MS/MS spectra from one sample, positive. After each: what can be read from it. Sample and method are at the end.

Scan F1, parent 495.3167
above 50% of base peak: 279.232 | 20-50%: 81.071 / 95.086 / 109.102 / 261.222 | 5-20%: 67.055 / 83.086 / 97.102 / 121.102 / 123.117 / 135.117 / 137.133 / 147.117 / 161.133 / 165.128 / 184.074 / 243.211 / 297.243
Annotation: Ion C24H47O10+, likely [M+H]+ of C24H46O10; structure open. RT = 11.4 min.
Fragment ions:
297.243: C18H33O3+
261.222: C18H29O+
243.211: C18H27+
165.128: C11H17O+
161.133: C12H17+
147.117: C11H15+
137.133: C10H17+
135.117: C10H15+
123.117: C9H15+
121.102: C9H13+
109.102: C8H13+
97.102: C7H13+
95.086: C7H11+
83.086: C6H11+
81.071: C6H9+
67.055: C5H7+

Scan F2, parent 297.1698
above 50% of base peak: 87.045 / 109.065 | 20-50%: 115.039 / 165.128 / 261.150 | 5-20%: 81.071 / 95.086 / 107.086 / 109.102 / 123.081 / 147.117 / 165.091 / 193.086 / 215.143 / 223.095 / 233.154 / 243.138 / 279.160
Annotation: Best ion formula, uncertain: C16H25O5+. A better scan would help confirm this. RT = 11.4 min.
Fragment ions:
279.160: C16H23O4+ (loss of H2O)
261.150: C16H21O3+ (loss of 2 H2O)
243.138: C16H19O2+ (loss of 3 H2O)
233.154: C15H21O2+ (loss of CH2O2 + H2O)
215.143: C15H19O+ (loss of CH6O4)
165.128: C11H17O+
165.091: C10H13O2+
147.117: C11H15+
123.081: C8H11O+
115.039: C5H7O3+
109.102: C8H13+
109.065: C7H9O+
107.086: C8H11+
95.086: C7H11+
87.045: C4H7O2+
81.071: C6H9+

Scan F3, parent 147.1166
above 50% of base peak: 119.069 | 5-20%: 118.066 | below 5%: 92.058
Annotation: Best ion formula, uncertain: C11H15+. Possibly formed in the source. Some main peaks are unassigned, so the spectrum may be mixed. RT = 11.4 min

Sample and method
Organism or sample type: Mus musculus
MS platform: Q-Exactive
Study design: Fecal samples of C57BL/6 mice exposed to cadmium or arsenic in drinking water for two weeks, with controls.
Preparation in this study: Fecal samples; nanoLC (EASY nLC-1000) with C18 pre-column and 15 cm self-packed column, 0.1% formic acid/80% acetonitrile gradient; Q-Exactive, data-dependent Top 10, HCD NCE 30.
Method: nanoLC Q-Exactive positive DDA
Strain: C57BL/6
Material: feces
Medium: drinking water
Time: 2 weeks exposure
Study: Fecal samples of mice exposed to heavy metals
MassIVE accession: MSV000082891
